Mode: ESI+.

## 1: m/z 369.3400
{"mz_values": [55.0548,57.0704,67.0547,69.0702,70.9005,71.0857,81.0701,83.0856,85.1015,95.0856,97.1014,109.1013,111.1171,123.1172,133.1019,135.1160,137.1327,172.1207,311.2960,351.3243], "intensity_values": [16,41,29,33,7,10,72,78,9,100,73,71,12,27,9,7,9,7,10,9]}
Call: Small ions: 137.1327 C10H17+, 123.1172 C9H15+, 111.1171 C8H15+, 109.1013 C8H13+, 97.1014 C7H13+, 95.0856 C7H11+, 85.1015 C6H13+, 83.0856 C6H11+, 81.0701 C6H9+, 71.0857 C5H11+, 69.0702 C5H9+, 67.0547 C5H7+, 57.0704 C4H9+, 55.0548 C4H7+. RT 517 s.

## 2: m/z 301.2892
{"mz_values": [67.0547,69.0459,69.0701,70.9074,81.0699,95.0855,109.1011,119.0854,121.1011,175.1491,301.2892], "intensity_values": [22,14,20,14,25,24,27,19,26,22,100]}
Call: Ion formula probably C22H37+. Estimated probability 0.71. RT 518 s.
Annotated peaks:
67.0547 = C5H7+
69.0701 = C5H9+
81.0699 = C6H9+
95.0855 = C7H11+
109.1011 = C8H13+
119.0854 = C9H11+
121.1011 = C9H13+
301.2892 = C22H37+ precursor

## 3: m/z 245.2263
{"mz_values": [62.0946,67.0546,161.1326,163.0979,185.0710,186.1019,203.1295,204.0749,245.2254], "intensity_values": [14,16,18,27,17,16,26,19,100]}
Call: Ion formula C18H29+; adduct and structure open. This scan alone may not settle the call. RT 522 s.

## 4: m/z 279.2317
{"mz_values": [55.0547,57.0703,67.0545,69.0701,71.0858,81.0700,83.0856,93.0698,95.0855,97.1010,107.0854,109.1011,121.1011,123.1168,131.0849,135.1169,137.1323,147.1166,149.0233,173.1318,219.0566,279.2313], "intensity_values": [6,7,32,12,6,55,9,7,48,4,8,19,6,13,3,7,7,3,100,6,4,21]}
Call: Ion formula C18H31O2+; adduct and structure open. Class: Fatty Acyls. May be an in-source fragment. Estimated probability 1.00. RT 545 s.
Annotated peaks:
55.0547 = C4H7+
57.0703 = C4H9+
67.0545 = C5H7+
69.0701 = C5H9+
71.0858 = C5H11+
81.0700 = C6H9+
83.0856 = C6H11+
93.0698 = C7H9+
95.0855 = C7H11+
107.0854 = C8H11+
109.1011 = C8H13+
121.1011 = C9H13+
123.1168 = C9H15+
135.1169 = C10H15+
137.1323 = C10H17+
279.2313 = C18H31O2+ precursor

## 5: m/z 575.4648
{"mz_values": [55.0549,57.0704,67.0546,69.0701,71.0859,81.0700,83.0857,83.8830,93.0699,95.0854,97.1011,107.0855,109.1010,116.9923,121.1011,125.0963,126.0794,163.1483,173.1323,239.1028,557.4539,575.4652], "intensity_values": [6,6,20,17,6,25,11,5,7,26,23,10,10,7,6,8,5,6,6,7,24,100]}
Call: Ion formula probably C36H63O5+. This scan alone may not settle the call. Estimated probability 0.82. RT 555 s.
Annotated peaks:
55.0549 = C4H7+
57.0704 = C4H9+
67.0546 = C5H7+
69.0701 = C5H9+
71.0859 = C5H11+
81.0700 = C6H9+
83.0857 = C6H11+
93.0699 = C7H9+
95.0854 = C7H11+
97.1011 = C7H13+
107.0855 = C8H11+
109.1010 = C8H13+
121.1011 = C9H13+
125.0963 = C8H13O+
163.1483 = C12H19+
173.1323 = C13H17+
575.4652 = C36H63O5+ precursor

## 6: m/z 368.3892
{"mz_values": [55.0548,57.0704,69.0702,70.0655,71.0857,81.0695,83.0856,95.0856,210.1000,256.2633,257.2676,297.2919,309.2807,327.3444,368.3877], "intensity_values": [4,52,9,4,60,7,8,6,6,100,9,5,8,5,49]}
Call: Tentative formulas, best first: C24H50NO+, score 0.80. Top candidate: [M+H]+ of C24H49NO. Under C24H50NO+: assigned ions: 256.2633 C16H34NO+, 95.0856 C7H11+, 83.0856 C6H11+, 81.0695 C6H9+, 71.0857 C5H11+, 70.0655 C4H8N+, 69.0702 C5H9+, 57.0704 C4H9+. RT 562 s.

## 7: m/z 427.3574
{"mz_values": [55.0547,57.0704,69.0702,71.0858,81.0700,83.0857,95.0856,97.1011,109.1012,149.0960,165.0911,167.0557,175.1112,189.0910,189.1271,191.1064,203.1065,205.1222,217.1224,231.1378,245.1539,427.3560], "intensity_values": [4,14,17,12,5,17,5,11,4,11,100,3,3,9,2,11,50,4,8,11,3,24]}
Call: Tentatively CC(C)=CCCC(C)=CCCC(C)CCCC1(C)CCc2c(C)c(O)c(C)c(C)c2O1 or a related isomer (C29H46O2, [M+H]+). Estimated probability 0.51. RT 568 s.
Ranked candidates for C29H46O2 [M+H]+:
CC(C)=CCCC(C)=CCCC(C)CCCC1(C)CCc2c(C)c(O)c(C)c(C)c2O1 (0.29)
other (0.71)
Annotated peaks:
57.0704 = C4H9+
69.0702 = C5H9+
71.0858 = C5H11+
81.0700 = C6H9+
83.0857 = C6H11+
95.0856 = C7H11+
97.1011 = C7H13+
109.1012 = C8H13+
149.0960 = C10H13O+
165.0911 = C10H13O2+
189.0910 = C12H13O2+
191.1064 = C12H15O2+
203.1065 = C13H15O2+
205.1222 = C13H17O2+
217.1224 = C14H17O2+
231.1378 = C15H19O2+
427.3560 = C29H47O2+ precursor

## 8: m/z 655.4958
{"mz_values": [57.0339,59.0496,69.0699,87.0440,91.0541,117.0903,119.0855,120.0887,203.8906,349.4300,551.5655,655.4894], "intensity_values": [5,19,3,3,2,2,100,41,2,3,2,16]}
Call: Small ions: 119.0855 C9H11+, 59.0496 C3H7O+. Tentative formulas, best first: C40H68N2O3P+, score 0.08. RT 576 s.

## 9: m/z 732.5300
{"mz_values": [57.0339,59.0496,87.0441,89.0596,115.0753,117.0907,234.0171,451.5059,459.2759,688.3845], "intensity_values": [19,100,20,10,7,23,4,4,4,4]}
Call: Small ions: 117.0907 C6H13O2+, 115.0753 C6H11O2+, 89.0596 C4H9O2+, 87.0441 C4H7O2+, 59.0496 C3H7O+, 57.0339 C3H5O+. Tentative formulas, best first: C45H70N3O5+, score 0.23. RT 578 s.

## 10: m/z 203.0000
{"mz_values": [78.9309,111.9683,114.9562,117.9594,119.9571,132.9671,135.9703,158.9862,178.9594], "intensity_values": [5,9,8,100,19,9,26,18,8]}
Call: Reads as inorganic or metal-containing ion. Estimated probability 0.80. RT 586 s.

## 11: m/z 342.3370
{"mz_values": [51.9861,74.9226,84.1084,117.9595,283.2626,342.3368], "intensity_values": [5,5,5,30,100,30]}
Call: Ion formula probably C21H44NO2+. Estimated probability 0.90. RT 588 s.
Annotated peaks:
283.2626 = C18H35O2+ (loss of C3H9N)
342.3368 = C21H44NO2+ precursor

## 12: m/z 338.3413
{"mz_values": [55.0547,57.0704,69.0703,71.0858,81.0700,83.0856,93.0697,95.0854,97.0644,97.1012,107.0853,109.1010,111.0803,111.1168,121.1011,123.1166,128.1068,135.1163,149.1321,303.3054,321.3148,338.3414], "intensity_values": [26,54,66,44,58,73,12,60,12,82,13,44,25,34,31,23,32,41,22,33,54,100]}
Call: Likely formula C22H43NO ([M+H]+, ion C22H44NO+). Class: Fatty Acyls. Estimated probability 0.93. RT 591 s.
Annotated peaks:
55.0547 = C4H7+
57.0704 = C4H9+
69.0703 = C5H9+
71.0858 = C5H11+
81.0700 = C6H9+
83.0856 = C6H11+
93.0697 = C7H9+
95.0854 = C7H11+
97.0644 = C6H9O+
97.1012 = C7H13+
107.0853 = C8H11+
109.1010 = C8H13+
111.0803 = C7H11O+
111.1168 = C8H15+
121.1011 = C9H13+
123.1166 = C9H15+
128.1068 = C7H14NO+
135.1163 = C10H15+
149.1321 = C11H17+
303.3054 = C22H39+ (loss of H2O + NH3)
321.3148 = C22H41O+ (loss of NH3)
338.3414 = C22H44NO+ precursor

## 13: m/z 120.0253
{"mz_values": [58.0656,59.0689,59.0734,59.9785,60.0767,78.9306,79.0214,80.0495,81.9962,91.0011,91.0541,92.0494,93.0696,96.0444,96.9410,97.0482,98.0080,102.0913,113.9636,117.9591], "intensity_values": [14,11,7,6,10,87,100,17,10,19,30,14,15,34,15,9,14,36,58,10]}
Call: Not annotated. RT 711 s.

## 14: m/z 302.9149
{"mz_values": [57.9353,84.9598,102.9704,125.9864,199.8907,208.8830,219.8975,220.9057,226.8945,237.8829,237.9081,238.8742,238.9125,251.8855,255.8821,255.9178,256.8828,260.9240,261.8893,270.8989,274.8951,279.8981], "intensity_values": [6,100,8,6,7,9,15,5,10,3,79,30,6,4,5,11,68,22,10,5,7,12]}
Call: Reads as inorganic or metal-containing ion. Estimated probability 0.80. RT 724 s.

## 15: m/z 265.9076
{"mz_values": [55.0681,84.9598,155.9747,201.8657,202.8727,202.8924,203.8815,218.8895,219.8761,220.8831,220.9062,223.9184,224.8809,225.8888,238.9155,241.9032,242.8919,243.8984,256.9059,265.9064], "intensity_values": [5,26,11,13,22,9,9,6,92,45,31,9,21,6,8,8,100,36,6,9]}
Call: Reads as inorganic or metal-containing ion. Estimated probability 0.80. RT 729 s.

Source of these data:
Species: Mus musculus
Acquired on: Q Exactive
Preparation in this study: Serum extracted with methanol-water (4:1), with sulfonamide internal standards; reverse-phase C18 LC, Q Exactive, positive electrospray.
Extract: methanol-water (4:1)
Method: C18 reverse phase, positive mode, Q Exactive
Treatment: control (no sleep deprivation)
Health: healthy
Material: serum
Strain: C57BL/6N
Project: ONR Primary - plasma
